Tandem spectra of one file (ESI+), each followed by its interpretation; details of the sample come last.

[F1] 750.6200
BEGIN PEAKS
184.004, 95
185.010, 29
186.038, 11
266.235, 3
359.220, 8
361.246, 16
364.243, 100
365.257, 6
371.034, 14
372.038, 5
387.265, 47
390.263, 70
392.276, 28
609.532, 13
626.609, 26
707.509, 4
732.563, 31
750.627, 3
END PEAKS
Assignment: Best ion formula, uncertain: C45H84NO7+. This scan alone may not settle the call. Confidence 0.72. Eluted at 54.9 min.
Peaks: m/z 750.627 precursor; m/z 392.276 C23H38NO4+; m/z 390.263 C23H36NO4+; m/z 387.265 C28H35O+; m/z 359.220 C22H31O4+; m/z 186.038 C7H8NO5+

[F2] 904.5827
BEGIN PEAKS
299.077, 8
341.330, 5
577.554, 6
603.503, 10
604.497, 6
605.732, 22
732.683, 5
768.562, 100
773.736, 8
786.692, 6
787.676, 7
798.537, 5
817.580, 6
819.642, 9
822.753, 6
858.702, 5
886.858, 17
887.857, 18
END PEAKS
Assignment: Best ion formula, uncertain: C47H87NO13P+. Confidence 0.56. Eluted at 55.2 min.
Peaks: m/z 768.562 C44H81O8P+•

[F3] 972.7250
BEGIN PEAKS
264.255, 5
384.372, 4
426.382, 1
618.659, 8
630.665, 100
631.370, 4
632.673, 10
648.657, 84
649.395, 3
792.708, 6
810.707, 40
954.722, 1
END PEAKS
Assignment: Best ion formula, uncertain: C54H102NO13+. This scan alone may not settle the call. Confidence 0.76. Eluted at 55.6 min.
Peaks: m/z 810.707 C53H94O5+•

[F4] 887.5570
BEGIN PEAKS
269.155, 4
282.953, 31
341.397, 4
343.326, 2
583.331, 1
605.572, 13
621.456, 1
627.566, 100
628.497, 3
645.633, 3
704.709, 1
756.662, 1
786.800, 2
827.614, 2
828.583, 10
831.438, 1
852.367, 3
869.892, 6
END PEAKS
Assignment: C45H85NaO13P+; most likely C45H85O13P as [M+Na]+. No structure assigned. Likely class: Glycerophospholipids. This scan alone may not settle the call. Confidence 0.91. Eluted at 55.3 min.

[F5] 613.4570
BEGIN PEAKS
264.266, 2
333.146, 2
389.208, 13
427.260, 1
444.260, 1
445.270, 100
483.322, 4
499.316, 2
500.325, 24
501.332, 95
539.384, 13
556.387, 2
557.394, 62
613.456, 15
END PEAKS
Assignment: Neutral losses: C4H8 to 557.394. Tentative formulas, best first: C42H61O3+, score 0.77. The first would be C42H60O3 as [M+H]+. Under C42H61O3+: fragments: 557.394 C38H53O3+, 539.384 C38H51O2+, 501.332 C34H45O3+, 483.322 C34H43O2+, 445.270 C30H37O3+, 389.208 C26H29O3+. Eluted at 56.1 min.

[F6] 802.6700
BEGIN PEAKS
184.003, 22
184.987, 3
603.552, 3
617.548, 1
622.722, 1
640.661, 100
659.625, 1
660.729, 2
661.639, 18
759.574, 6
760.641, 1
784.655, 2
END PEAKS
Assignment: Best ion formula, uncertain: C46H92NO9+. This scan alone may not settle the call. Eluted at 55.3 min.

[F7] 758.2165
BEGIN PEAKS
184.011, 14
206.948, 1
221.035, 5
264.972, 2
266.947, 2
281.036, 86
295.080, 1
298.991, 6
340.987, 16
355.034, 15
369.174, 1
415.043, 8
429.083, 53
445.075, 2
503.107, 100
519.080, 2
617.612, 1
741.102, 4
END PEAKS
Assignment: Likely siloxane background ion. This scan alone may not settle the call. Confidence 0.93. Eluted at 55.4 min.

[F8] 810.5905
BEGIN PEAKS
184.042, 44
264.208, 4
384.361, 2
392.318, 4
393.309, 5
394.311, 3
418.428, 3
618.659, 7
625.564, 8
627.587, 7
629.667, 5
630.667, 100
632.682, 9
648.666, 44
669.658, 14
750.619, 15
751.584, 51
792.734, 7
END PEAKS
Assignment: Best ion formula, uncertain: C46H85NO8P+. This scan alone may not settle the call. Some main peaks are unassigned, so the spectrum may be mixed. Eluted at 55.7 min.

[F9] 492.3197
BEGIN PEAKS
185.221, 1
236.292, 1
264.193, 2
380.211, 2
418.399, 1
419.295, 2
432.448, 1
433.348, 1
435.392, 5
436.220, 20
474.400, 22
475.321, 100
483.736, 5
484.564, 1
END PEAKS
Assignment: Best ion formula, uncertain: C28H47NO4P+. This ion alone may not settle the call. Eluted at 55.3 min.

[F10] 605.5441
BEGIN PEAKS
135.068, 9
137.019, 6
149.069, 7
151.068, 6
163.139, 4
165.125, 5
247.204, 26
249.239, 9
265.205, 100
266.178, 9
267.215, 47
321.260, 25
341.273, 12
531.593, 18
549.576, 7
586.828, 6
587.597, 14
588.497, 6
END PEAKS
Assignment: Best ion formula, uncertain: C39H73O4+. This scan alone may not settle the call. Eluted at 55.9 min.

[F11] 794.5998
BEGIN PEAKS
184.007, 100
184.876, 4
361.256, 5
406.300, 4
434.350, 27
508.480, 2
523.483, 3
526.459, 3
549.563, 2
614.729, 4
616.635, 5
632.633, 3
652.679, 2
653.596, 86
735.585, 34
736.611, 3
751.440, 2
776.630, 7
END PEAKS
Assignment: Best ion formula, uncertain: C46H85NO7P+. This scan alone may not settle the call. Confidence 0.80. Eluted at 55.9 min.
Peaks: m/z 735.585 C44H82NO5P+•; m/z 653.596 C41H82O3P+; m/z 616.635 C42H82NO+

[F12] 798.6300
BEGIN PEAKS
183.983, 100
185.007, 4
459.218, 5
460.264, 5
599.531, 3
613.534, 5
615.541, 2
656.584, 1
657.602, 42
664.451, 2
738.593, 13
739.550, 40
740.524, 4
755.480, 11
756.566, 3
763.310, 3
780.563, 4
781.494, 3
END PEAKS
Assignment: Best ion formula, uncertain: C46H89NO7P+. This scan alone may not settle the call. Some main peaks are unassigned, so the spectrum may be mixed. Eluted at 54.8 min.

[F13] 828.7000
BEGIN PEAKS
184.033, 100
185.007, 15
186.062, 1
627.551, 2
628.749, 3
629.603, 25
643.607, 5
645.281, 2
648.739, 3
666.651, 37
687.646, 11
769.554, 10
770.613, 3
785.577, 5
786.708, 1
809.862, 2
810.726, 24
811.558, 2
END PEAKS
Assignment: Best ion formula, uncertain: C52H94NO6+. Some main peaks are unassigned, so the spectrum may be mixed. Eluted at 55.9 min.

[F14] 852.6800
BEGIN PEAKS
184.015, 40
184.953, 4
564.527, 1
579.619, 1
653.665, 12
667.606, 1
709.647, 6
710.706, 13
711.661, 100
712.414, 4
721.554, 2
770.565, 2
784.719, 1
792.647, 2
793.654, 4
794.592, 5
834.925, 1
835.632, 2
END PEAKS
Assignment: C50H95NO7P+; most likely C50H94NO7P as [M+H]+. No structure assigned. This scan alone may not settle the call. Confidence 0.79. Eluted at 54.9 min.
Peaks: m/z 711.661 C48H87O3+; m/z 709.647 C48H85O3+; m/z 184.015 C7H7NO3P+

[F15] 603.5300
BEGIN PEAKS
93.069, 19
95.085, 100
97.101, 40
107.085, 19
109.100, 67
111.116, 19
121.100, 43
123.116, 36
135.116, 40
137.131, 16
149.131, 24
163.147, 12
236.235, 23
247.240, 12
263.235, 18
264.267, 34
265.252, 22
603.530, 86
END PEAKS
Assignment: C39H71O4+; most likely C39H72O5 as [M+H-H2O]+. No structure assigned. Confidence 0.90. Eluted at 54.6 min.
Peaks: m/z 603.530 precursor; m/z 263.235 C18H31O+; m/z 247.240 C18H31+; m/z 163.147 C12H19+; m/z 149.131 C11H17+; m/z 137.131 C10H17+; m/z 135.116 C10H15+; m/z 123.116 C9H15+; m/z 121.100 C9H13+; m/z 111.116 C8H15+; m/z 109.100 C8H13+; m/z 107.085 C8H11+; m/z 97.101 C7H13+; m/z 95.085 C7H11+; m/z 93.069 C7H9+

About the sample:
Sample origin: Homo sapiens
Mass spectrometer: LTQ Orbitrap Velos
Preparation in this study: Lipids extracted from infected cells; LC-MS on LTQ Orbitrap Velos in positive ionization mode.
Material: cells
Dose: MOI 5
Strain: 2B4
Method: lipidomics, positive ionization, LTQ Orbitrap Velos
Time: 0 h post-infection
Treatment: icSARS-CoV delta ORF6 mutant infection
Title: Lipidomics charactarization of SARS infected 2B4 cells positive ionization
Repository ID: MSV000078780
